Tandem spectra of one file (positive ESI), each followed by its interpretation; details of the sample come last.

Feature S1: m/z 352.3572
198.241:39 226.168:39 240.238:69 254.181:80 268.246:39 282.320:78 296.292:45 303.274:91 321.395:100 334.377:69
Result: No annotation. It comes off at 45.2 min.

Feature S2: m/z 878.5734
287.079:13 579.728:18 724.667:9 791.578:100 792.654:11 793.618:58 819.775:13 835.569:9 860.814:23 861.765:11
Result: Tentative composition C45H85NO13P+. Some main peaks are unassigned, so the spectrum may be mixed. It comes off at 45.7 min.

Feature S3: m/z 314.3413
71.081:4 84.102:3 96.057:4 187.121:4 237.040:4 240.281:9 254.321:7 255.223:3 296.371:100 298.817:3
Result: Tentative composition C20H44NO+. It comes off at 46.1 min.

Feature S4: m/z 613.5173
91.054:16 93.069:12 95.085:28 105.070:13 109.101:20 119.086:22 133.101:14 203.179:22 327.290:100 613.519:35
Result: Tentative composition C40H69O4+. It comes off at 46.5 min.
Peaks:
  613.519 precursor
  327.290 C20H39O3+
  203.179 C15H23+
  133.101 C10H13+
  119.086 C9H11+
  109.101 C8H13+
  105.070 C8H9+
  95.085 C7H11+
  93.069 C7H9+
  91.054 C7H7+

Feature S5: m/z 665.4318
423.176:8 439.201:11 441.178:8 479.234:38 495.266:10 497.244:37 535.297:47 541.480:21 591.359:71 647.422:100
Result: Neutral losses: H2O to 647.422. Tentative formulas, best first: C43H57N2O4+ (59% of fragment height). It comes off at 46.5 min.

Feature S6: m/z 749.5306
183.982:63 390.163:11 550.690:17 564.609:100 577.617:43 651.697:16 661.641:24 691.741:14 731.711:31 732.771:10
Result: Tentative composition C40H78O10P+. A better scan would help confirm this. Some main peaks are unassigned, so the spectrum may be mixed. It comes off at 49.3 min.

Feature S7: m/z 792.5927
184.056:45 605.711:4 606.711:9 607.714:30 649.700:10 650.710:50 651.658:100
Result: Tentative composition C46H83NO7P+. A better scan would help confirm this. Some main peaks are unassigned, so the spectrum may be mixed. It comes off at 53.2 min.

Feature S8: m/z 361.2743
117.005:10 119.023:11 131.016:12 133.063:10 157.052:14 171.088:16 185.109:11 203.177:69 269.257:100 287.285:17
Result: Ion formula C23H37O3+; adduct and structure open. A better scan would help confirm this. Some main peaks are unassigned, so the spectrum may be mixed. It comes off at 55.4 min.

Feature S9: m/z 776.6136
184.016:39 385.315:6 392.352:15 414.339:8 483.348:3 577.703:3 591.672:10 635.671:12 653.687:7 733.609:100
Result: Likely the lipid PC 35:0 (C43H86NO8P, [M+H]+). A better scan would help confirm this. It comes off at 59.4 min.
Peaks:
  733.609 C42H86O7P+ loss of HNCO
  392.352 C25H46NO2+
  184.016 C7H7NO3P+

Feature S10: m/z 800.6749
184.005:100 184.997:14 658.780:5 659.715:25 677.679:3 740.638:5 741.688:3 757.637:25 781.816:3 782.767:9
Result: Tentative composition C50H90NO6+. Some main peaks are unassigned, so the spectrum may be mixed. It comes off at 59.8 min.

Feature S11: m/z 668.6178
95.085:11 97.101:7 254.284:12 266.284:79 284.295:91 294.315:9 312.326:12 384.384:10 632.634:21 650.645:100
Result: Fragments with one fitting formula: 97.101 C7H13+, 95.085 C7H11+. It comes off at 65.2 min.

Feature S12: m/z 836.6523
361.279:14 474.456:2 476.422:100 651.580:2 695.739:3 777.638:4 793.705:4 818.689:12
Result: Ion formula C49H91NO7P+; adduct and structure open. Likely class: Glycerophospholipids. A better scan would help confirm this. It comes off at 65.7 min.
Peaks:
  476.422 C27H59NO3P+

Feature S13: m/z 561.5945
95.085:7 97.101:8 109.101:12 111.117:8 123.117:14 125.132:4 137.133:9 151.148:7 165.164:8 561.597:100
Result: Tentative composition C39H77O+. It comes off at 68.1 min.
Possible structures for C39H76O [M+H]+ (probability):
  nonatriacont-30-en-2-one, CCCCCCCCC=CCCCCCCCCCCCCCCCCCCCCCCCCCCCC(C)=O (19%)
  something else (81%)
Peaks:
  561.597 precursor
  165.164 C12H21+
  151.148 C11H19+
  137.133 C10H17+
  125.132 C9H17+
  123.117 C9H15+
  111.117 C8H15+
  109.101 C8H13+
  97.101 C7H13+
  95.085 C7H11+

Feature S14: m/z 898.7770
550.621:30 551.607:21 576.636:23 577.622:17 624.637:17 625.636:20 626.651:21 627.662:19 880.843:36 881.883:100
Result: Tentative composition C57H102NO6+. The selected precursor is its M+2 isotope peak. It comes off at 69.7 min.

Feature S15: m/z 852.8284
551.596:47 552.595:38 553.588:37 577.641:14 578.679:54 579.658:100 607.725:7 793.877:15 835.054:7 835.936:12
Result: Tentative composition C54H108NO5+. The selected precursor is its M+2 isotope peak. It comes off at 72.7 min.

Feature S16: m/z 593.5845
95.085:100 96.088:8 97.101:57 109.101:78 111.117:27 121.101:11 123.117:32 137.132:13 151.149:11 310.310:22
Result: Tentative formulas, best first: C39H77O3+ (63% of fragment height). If right, neutral C39H76O3, [M+H]+. Under C39H77O3+: assigned ions: 151.149 C11H19+, 137.132 C10H17+, 123.117 C9H15+, 121.101 C9H13+, 111.117 C8H15+, 109.101 C8H13+, 97.101 C7H13+, 95.085 C7H11+. It comes off at 72.7 min.

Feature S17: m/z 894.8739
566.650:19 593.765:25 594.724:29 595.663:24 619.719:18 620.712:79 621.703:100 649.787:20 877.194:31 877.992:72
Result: Tentative composition C57H114NO5+. The selected precursor is its M+2 isotope peak. It comes off at 73.5 min.

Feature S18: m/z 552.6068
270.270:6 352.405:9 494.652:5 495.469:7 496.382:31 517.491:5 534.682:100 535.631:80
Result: Likely inorganic or metal-containing ion. It comes off at 75.2 min.

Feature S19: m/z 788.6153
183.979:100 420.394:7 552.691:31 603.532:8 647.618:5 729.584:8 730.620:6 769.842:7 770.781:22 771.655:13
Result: Tentative composition C44H87NO8P+. Likely class: Glycerophospholipids. It comes off at 83.1 min.
Peaks:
  603.532 C39H71O4+

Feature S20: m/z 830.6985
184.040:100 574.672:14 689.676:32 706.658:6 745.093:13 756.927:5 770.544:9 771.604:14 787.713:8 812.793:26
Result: Tentative composition C48H97NO7P+. It comes off at 85.0 min.

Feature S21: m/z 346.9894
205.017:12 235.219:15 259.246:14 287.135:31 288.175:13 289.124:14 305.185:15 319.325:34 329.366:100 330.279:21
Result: No annotation. It comes off at 88.3 min.

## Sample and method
Source: Homo sapiens
MS platform: LTQ Orbitrap Velos
Preparation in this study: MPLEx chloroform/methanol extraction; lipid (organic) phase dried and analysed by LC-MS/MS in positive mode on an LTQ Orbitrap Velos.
Run details: treatment: MERS-CoV delta16 mutant infection; material: Calu-3 2B4 cells; time: 0 hours; method: lipidomics, positive mode
Study: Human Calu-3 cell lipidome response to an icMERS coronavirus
